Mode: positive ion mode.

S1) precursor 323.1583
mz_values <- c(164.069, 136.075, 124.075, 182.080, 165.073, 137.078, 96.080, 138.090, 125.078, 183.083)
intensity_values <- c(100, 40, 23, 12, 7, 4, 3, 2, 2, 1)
ion <- c("C9H10NO2+", "C8H10NO+", "C7H10NO+", "C9H12NO3+", NA, NA, NA, NA, NA, NA)
Interpretation: Ion formula probably C16H23N2O5+. Confidence 0.51. RT = 201 s

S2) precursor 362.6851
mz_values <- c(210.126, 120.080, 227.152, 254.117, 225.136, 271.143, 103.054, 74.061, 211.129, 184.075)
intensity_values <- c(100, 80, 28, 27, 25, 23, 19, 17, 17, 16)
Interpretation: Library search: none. No confident formula. By mass alone: 74.061 C3H8NO+. RT = 205 s

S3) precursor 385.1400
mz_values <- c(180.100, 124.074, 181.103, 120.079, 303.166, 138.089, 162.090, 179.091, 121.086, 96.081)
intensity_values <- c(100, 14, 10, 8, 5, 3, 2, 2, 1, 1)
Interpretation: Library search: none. Tentative formulas, best first: C17H25N2O6S+ 0.14. RT = 218 s

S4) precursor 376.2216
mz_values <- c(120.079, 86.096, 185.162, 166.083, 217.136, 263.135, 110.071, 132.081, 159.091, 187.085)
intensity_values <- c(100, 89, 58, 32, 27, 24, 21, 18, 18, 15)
ion <- c("C8H10N+", "C5H12N+", "C10H21N2O+", "C4H12N3O4+", "C10H21N2OS+", NA, "C5H8N3+", "C9H10N+", "C10H11N2+", "C11H11N2O+")
Interpretation: Ion formula probably C17H34N3O4S+. A better scan would help confirm this. Confidence 0.72. RT = 217 s

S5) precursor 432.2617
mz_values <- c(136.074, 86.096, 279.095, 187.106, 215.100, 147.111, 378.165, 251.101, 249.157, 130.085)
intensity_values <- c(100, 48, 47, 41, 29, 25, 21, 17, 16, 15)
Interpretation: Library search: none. No confident formula. By mass alone: 86.096 C5H12N+. Commonly read as 86.096 (leucine or isoleucine immonium), though other structures fit. RT = 216 s

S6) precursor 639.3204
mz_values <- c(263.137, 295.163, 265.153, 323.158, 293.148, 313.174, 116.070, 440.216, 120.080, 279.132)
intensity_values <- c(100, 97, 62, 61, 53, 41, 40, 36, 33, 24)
ion <- c("C14H19N2O3+", NA, "C14H21N2O3+", NA, "C15H21N2O4+", "C15H25N2O5+", "C5H10NO2+", NA, "C8H10N+", "C14H19N2O4+")
Interpretation: Ion formula probably C30H47N4O11+. Confidence 0.64. RT = 203 s.
Ranked candidates for C30H46N4O11 [M+H]+: 0.14 CC(C)CC(NC(=O)C(NCC(=O)C(O)C(O)C(O)CO)C(C)O)C(=O)NC(Cc1ccccc1)C(=O)N1CCCC1C(=O)O (in silico) | 0.86 something else

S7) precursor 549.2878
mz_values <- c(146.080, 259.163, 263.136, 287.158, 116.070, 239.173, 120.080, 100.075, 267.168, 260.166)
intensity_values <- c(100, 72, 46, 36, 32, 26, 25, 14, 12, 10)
ion <- c("C6H12NO3+", "C12H23N2O4+", NA, NA, "C5H10NO2+", NA, "C8H10N+", "C5H10NO+", NA, NA)
Interpretation: Ion formula probably C27H41N4O8+. Confidence 0.63. RT = 219 s

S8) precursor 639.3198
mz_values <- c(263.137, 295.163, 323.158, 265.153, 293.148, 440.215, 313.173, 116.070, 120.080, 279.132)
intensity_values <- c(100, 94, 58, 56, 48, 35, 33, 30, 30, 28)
ion <- c("C14H19N2O3+", NA, NA, NA, "C15H21N2O4+", NA, NA, "C5H10NO2+", "C8H10N+", "C14H19N2O4+")
Interpretation: Ion formula probably C30H47N4O11+. Confidence 0.64. RT = 202 s.
Ranked candidates for C30H46N4O11 [M+H]+: 0.14 CC(C)CC(NC(=O)C(NCC(=O)C(O)C(O)C(O)CO)C(C)O)C(=O)NC(Cc1ccccc1)C(=O)N1CCCC1C(=O)O (in silico) | 0.86 something else

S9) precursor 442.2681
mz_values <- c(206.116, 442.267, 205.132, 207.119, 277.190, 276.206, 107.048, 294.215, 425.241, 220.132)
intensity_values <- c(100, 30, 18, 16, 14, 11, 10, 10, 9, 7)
ion <- c("C12H16NO2+", "C25H36N3O4+ precursor", "C12H17N2O+", NA, "C16H25N2O2+", "C16H26N3O+", "C7H7O+", "C16H28N3O2+", "C25H33N2O4+", "C13H18NO2+")
Interpretation: C25H36N3O4+; most likely C25H35N3O4 as [M+H]+. No structure assigned. Likely class: Phenols. Confidence 0.87. RT = 197 s.
Ranked candidates for C25H35N3O4 [M+H]+: 0.11 NCCCCN(CCCNC(=O)CCc1ccc(O)cc1)C(=O)CCc1ccc(O)cc1 (in silico) | 0.05 O=C(CCc1ccc(O)cc1)NCCCCNCCCNC(=O)CCc1ccc(O)cc1 (in silico) | 0.84 something else

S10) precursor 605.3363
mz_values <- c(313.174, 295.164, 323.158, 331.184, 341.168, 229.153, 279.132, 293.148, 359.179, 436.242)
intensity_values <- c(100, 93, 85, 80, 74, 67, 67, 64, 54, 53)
ion <- c(NA, "C15H23N2O4+", NA, NA, NA, "C11H21N2O3+", "C14H19N2O4+", NA, NA, NA)
Interpretation: C27H49N4O11+; most likely C27H48N4O11 as [M+H]+. No structure assigned. A better scan would help confirm this. Confidence 0.85. RT = 198 s

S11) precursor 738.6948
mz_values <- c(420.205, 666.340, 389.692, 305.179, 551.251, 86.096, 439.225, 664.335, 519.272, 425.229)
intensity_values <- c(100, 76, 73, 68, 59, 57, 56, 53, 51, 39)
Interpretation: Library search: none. No confident formula. By mass alone: 86.096 C5H12N+. Commonly read as 86.096 (leucine or isoleucine immonium), though other structures fit. RT = 215 s

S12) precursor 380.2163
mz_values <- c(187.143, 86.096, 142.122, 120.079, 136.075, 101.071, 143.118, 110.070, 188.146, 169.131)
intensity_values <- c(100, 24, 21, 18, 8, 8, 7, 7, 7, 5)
ion <- c("C9H19N2O2+", "C5H12N+", "C8H16NO+", "C8H10N+", "C8H10NO+", "C4H9N2O+", "C7H15N2O+", "C5H8N3+", NA, "C9H17N2O+")
Interpretation: Tentatively Thr-Ile-Phe, CCC(C)C(NC(=O)C(N)C(C)O)C(=O)NC(Cc1ccccc1)C(=O)O or a related isomer (C19H29N3O5, [M+H]+). Likely class: Polypeptides. Confidence 0.52. RT = 201 s.
Ranked candidates for C19H29N3O5 [M+H]+: 0.08 Thr-Ile-Phe, CCC(C)C(NC(=O)C(N)C(C)O)C(=O)NC(Cc1ccccc1)C(=O)O | 0.05 Ile-Thr-Phe, CCC(C)C(N)C(=O)NC(C(=O)NC(Cc1ccccc1)C(=O)O)C(C)O | 0.04 Leu-Thr-Phe, CC(C)CC(N)C(=O)NC(C(=O)NC(Cc1ccccc1)C(=O)O)C(C)O | 0.04 Thr-Leu-Phe, CC(C)CC(NC(=O)C(N)C(C)O)C(=O)NC(Cc1ccccc1)C(=O)O | 0.79 something else

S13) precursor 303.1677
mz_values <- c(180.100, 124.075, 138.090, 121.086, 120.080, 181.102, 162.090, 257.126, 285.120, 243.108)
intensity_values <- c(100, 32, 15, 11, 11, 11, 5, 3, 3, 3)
ion <- c("C10H14NO2+", "C7H10NO+", "C8H12NO+", "C5H13O3+", "C8H10N+", NA, "C10H12NO+", NA, NA, NA)
Interpretation: Ion formula probably C17H23N2O3+. Confidence 0.53. RT = 221 s

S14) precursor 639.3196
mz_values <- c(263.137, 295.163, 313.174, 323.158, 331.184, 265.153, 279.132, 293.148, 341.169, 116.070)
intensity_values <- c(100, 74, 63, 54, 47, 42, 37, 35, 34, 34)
ion <- c("C14H19N2O3+", "C15H23N2O4+", NA, NA, NA, "C14H21N2O3+", "C14H19N2O4+", "C15H21N2O4+", NA, "C5H10NO2+")
Interpretation: Ion formula probably C30H47N4O11+. Confidence 0.64. RT = 208 s.
Ranked candidates for C30H46N4O11 [M+H]+: 0.14 CC(C)CC(NC(=O)C(NCC(=O)C(O)C(O)C(O)CO)C(C)O)C(=O)NC(Cc1ccccc1)C(=O)N1CCCC1C(=O)O (in silico) | 0.86 something else

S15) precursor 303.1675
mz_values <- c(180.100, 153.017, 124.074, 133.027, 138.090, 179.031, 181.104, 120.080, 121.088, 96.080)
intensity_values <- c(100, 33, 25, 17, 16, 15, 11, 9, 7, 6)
ion <- c("C10H14NO2+", NA, "C7H10NO+", "C8H5O2+", "C8H12NO+", NA, NA, "C8H10N+", NA, "C6H10N+")
Interpretation: Ion formula probably C17H23N2O3+. A better scan would help confirm this. Confidence 0.70. RT = 218 s

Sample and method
Organism or sample type: Mus musculus
MS platform: maXis
Preparation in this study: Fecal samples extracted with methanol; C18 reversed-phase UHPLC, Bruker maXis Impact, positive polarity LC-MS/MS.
Extract: methanol
Method: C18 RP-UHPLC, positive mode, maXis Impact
Material: feces
Dataset: SEED Mouse Fecal
Repository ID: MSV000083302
